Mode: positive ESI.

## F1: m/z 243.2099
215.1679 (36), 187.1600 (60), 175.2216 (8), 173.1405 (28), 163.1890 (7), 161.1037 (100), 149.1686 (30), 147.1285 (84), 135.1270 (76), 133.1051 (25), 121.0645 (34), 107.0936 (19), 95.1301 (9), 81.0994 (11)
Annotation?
Ion formula C18H27+; adduct and structure open. A better scan would help confirm this. Much of the strong signal is not assigned to this ion. RT = 29.0 min

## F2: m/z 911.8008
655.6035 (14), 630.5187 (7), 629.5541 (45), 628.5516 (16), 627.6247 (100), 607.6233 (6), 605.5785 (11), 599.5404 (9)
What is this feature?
Ion formula C57H108NaO6+; adduct and structure open. A better scan would help confirm this. RT = 29.0 min

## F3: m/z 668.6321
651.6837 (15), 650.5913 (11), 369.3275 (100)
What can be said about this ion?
Best ion formula, uncertain: C45H82NO2+. A better scan would help confirm this. Much of the strong signal is not assigned to this ion. RT = 29.0 min

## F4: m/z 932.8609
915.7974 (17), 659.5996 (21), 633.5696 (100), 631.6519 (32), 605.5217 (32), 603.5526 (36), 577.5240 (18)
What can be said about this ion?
Ion formula C59H114NO6+; adduct and structure open. A better scan would help confirm this. RT = 28.9 min.
Fragment ions: 659.5996 C43H79O4+ | 633.5696 C40H75NO4+• | 603.5526 C36H75O6+

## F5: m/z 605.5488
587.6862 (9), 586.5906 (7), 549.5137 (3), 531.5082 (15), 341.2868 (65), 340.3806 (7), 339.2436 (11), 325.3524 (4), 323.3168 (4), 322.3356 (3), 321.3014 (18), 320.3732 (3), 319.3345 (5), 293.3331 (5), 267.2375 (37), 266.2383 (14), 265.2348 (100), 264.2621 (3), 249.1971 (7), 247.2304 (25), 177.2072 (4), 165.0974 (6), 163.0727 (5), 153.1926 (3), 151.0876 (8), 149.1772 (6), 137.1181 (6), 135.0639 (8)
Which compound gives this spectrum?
Ion formula C39H73O4+; adduct and structure open. A better scan would help confirm this. RT = 28.7 min

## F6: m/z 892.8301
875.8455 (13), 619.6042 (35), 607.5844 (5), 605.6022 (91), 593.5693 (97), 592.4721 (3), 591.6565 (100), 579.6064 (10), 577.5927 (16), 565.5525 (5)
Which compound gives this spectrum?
Ion formula C56H110NO6+; adduct and structure open. A better scan would help confirm this. RT = 28.7 min

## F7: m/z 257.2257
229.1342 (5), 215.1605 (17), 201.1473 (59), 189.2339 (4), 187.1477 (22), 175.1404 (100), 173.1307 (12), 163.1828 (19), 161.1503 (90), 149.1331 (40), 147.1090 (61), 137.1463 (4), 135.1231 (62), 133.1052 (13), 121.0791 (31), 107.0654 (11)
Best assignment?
Ion formula C19H29+; adduct and structure open. A better scan would help confirm this. Much of the strong signal is not assigned to this ion. RT = 29.0 min

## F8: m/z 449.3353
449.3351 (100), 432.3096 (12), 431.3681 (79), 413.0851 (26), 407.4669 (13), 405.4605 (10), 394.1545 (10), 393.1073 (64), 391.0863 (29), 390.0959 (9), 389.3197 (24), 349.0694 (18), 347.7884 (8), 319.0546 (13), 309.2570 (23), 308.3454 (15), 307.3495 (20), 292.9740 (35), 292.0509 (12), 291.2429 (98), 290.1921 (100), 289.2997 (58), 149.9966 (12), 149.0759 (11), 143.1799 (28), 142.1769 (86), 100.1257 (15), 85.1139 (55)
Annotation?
Best ion formula, uncertain: C26H45N2O4+. A better scan would help confirm this. Much of the strong signal is not assigned to this ion. RT = 29.4 min

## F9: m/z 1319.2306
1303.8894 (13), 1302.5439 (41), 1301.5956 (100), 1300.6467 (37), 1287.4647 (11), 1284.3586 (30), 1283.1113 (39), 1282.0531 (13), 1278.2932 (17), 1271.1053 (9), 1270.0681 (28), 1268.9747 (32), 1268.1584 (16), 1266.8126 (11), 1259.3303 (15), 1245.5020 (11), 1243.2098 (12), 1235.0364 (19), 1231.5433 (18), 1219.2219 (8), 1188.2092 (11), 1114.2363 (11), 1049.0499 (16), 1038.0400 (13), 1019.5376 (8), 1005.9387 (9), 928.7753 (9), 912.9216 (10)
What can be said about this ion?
Ion formula C90H160NO4+; adduct and structure open. This ion alone may not settle the call. RT = 29.1 min

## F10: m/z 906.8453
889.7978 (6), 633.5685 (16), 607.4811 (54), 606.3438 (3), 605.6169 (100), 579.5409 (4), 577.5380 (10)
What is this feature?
Best ion formula, uncertain: C57H112NO6+. Much of the strong signal is not assigned to this ion. RT = 28.9 min

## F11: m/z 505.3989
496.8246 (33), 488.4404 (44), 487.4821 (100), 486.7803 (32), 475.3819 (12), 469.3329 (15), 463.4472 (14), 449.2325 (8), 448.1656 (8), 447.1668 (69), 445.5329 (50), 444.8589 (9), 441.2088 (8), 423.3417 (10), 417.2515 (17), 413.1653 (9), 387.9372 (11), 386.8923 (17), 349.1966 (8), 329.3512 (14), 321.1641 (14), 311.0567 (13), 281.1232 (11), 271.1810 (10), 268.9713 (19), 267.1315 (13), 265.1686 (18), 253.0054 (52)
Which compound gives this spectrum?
Best ion formula, uncertain: C30H53N2O4+. A better scan would help confirm this. Much of the strong signal is not assigned to this ion. RT = 29.3 min

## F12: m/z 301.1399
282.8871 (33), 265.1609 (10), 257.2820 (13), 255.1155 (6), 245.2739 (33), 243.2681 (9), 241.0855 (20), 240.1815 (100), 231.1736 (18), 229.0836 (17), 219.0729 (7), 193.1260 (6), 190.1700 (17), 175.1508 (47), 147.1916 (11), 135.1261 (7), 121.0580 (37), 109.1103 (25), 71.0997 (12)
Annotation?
Best ion formula, uncertain: C16H22NaO4+. A better scan would help confirm this. RT = 28.6 min

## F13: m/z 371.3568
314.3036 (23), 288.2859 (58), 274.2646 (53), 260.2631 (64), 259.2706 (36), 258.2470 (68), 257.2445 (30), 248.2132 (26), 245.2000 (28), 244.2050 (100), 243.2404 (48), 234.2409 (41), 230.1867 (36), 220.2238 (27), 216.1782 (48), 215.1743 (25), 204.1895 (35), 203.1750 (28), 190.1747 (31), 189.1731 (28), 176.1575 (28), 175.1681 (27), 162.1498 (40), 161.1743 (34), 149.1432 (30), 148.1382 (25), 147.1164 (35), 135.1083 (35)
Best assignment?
Low-mass fragments fit 147.1164 C11H15+. RT = 29.0 min

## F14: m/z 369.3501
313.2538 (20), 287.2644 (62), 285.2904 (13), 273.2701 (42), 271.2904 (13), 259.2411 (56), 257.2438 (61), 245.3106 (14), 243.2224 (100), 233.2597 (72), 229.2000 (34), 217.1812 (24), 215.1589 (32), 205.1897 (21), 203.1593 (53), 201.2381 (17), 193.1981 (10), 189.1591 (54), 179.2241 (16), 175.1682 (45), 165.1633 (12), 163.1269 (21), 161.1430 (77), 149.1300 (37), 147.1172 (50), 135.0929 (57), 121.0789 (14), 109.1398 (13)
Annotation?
Ion formula C27H45+; adduct and structure open. A better scan would help confirm this. Much of the strong signal is not assigned to this ion. RT = 28.6 min

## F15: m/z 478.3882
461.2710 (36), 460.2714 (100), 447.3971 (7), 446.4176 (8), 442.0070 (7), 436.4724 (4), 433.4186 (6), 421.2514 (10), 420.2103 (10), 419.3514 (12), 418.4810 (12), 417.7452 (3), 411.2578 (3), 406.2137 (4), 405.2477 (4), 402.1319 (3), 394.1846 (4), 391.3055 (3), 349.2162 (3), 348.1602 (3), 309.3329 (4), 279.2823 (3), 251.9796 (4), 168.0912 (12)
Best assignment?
Best ion formula, uncertain: C29H52NO4+. A better scan would help confirm this. Much of the strong signal is not assigned to this ion. RT = 29.3 min

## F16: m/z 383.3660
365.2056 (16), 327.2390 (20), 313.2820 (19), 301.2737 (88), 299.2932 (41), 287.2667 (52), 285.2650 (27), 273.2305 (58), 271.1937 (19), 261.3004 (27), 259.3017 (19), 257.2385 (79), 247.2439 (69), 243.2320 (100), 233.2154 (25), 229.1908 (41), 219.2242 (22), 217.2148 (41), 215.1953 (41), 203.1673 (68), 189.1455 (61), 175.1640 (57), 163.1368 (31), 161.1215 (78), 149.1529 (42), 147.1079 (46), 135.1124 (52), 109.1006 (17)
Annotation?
Ion formula C28H47+; adduct and structure open. A better scan would help confirm this. Much of the strong signal is not assigned to this ion. RT = 29.1 min

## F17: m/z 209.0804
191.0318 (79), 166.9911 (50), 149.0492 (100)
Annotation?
Ion formula C11H13O4+; adduct and structure open. A better scan would help confirm this. Much of the strong signal is not assigned to this ion. RT = 28.8 min

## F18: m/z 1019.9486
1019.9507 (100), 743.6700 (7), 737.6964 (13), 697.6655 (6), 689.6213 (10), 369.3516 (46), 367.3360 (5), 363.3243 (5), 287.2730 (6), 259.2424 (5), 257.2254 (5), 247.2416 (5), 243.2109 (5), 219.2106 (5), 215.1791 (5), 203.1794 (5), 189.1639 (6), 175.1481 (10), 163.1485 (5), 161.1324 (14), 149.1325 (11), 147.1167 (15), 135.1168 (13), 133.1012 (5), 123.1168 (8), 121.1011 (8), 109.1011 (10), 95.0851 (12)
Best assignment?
C72H123O2+; most likely C72H122O2 as [M+H]+. No structure assigned. A better scan would help confirm this. RT = 28.9 min.
Structure candidates for C72H122O2 [M+H]+, most likely first: CC(C)CCCC(C)C1CCC2C3CC=C4CC(CCCCCCCCC=CCCCCCCCC(=O)OC5CCC6(C)C(=CCC7C6CCC6(C)C(C(C)CCCC(C)C)CCC76)C5)CCC4(C)C3CCC12C 0.25 | other 0.75
Fragment ions: 1019.9507 C72H123O2+ (precursor) | 743.6700 C52H87O2+ | 737.6964 C54H89+ | 697.6655 C51H85+ | 689.6213 C48H81O2+ | 369.3516 C27H45+ | 367.3360 C27H43+ | 363.3243 C24H43O2+ | 287.2730 C21H35+ | 259.2424 C19H31+ | 257.2254 C19H29+ | 247.2416 C18H31+ | 243.2109 C18H27+ | 219.2106 C16H27+ | 215.1791 C16H23+ | 203.1794 C15H23+ | 189.1639 C14H21+ | 175.1481 C13H19+ | 163.1485 C12H19+ | 161.1324 C12H17+ | 149.1325 C11H17+ | 147.1167 C11H15+ | 135.1168 C10H15+ | 133.1012 C10H13+ | 123.1168 C9H15+ | 121.1011 C9H13+ | 109.1011 C8H13+ | 95.0851 C7H11+

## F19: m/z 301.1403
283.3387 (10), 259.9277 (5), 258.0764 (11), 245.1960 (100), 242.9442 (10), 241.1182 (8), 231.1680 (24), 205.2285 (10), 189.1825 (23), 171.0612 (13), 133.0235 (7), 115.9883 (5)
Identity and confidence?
Best ion formula, uncertain: C16H22NaO4+. A better scan would help confirm this. RT = 29.3 min

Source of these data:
Mass spectrometer: LTQ Velos ETD
Study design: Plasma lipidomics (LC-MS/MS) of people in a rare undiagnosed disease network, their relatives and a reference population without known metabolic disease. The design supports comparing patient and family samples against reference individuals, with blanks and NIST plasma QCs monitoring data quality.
Run type: pooled QC
Method: LC-MS/MS lipidomics positive mode
Study: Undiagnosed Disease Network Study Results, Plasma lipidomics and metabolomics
